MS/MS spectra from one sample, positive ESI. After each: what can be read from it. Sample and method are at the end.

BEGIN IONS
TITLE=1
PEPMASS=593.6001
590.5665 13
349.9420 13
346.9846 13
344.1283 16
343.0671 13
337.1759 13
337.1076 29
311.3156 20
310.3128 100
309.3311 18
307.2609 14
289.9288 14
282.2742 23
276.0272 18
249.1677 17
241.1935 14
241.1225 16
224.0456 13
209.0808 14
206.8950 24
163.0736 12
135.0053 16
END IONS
Best ion formula, uncertain: C38H77N2O2+. This scan alone may not settle the call. Some main peaks are unassigned, so the spectrum may be mixed. Elutes at 640 s.

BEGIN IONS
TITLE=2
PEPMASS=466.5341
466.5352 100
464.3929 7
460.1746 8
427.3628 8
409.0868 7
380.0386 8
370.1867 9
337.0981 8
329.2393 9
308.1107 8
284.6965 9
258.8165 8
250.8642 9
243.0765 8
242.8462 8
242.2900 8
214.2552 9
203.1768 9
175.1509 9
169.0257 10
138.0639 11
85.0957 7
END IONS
Best ion formula, uncertain: C32H68N+. This scan alone may not settle the call. Elutes at 550 s.

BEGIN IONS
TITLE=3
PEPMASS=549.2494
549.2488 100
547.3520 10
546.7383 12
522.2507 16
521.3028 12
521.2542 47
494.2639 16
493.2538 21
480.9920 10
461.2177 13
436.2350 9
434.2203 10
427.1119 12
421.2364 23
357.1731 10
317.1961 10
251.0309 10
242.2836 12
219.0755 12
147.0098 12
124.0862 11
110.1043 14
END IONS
Precursor loses CO to 521.2542. Low-mass fragments fit 124.0862 C6H10N3+. Elutes at 461 s.

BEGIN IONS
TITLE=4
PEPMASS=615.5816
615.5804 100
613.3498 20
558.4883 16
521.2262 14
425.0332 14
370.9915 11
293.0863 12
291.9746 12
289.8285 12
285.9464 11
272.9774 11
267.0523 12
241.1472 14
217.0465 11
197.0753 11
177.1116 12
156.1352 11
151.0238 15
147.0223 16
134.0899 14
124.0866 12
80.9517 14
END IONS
Best ion formula, uncertain: C38H76N2NaO2+. This ion alone may not settle the call. Some main peaks are unassigned, so the spectrum may be mixed. Elutes at 632 s.

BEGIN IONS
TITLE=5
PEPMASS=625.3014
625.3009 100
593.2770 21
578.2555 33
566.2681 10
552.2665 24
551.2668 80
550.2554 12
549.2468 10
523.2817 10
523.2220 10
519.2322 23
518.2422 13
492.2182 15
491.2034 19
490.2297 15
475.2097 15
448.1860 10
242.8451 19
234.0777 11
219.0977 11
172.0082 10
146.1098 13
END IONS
Best ion formula, uncertain: C36H41N4O6+. Likely class: Tetrapyrroles and derivatives. Elutes at 566 s.
Peak formulas, by exact mass: 625.3009 = C36H41N4O6+ (precursor); 593.2770 = C35H37N4O5+ (CH4O lost); 551.2668 = C33H35N4O4+ (C3H6O2 lost); 550.2554 = C33H34N4O4+•; 549.2468 = C33H33N4O4+ (C3H8O2 lost); 523.2220 = C32H31N2O5+; 518.2422 = C33H32N3O3+; 492.2182 = C32H30NO4+; 491.2034 = C27H29N3O6+•; 490.2297 = C35H28N3+; 448.1860 = C25H26N3O5+; 234.0777 = C15H10N2O+•; 219.0977 = C8H15N2O5+; 146.1098 = C11H14+•
Candidates for C36H40N4O6 [M+H]+, with the chance of each: CCC1c2cc3[nH]c4c(c3C)C(=O)C(C(=O)OC)c4c3nc(cc4[nH]c(cc(n2)C1C)c(C(C)=O)c4C)C(C)C3CCC(=O)OC (0.05); COC(=O)CCC1=C(C)c2cc3cc(C)c(cc4[nH]c(cc5nc(cc1n2)C(C)=C5CCC(=O)OC)c(CCC(=O)OC)c4C)[nH]3 (0.05); COC(=O)CCC1=C(C)c2cc3[nH]c(cc4[nH]c(cc5nc(cc1n2)C(CCC(=O)OC)=C5C)c(=C(C)O)c4C)c(=C(C)O)c3C (0.04); COC(=O)CCC1=C(C)c2cc3[nH]c(cc3C)cc3[nH]c(cc4nc(cc1n2)C(CCC(=O)OC)=C4C)c(CCC(=O)OC)c3C (0.03); something else (0.83)

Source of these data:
Study organism: Porites
MS platform: maXis
Method: maXis QTOF
Data set: Coral Interface Metabolomics
Repository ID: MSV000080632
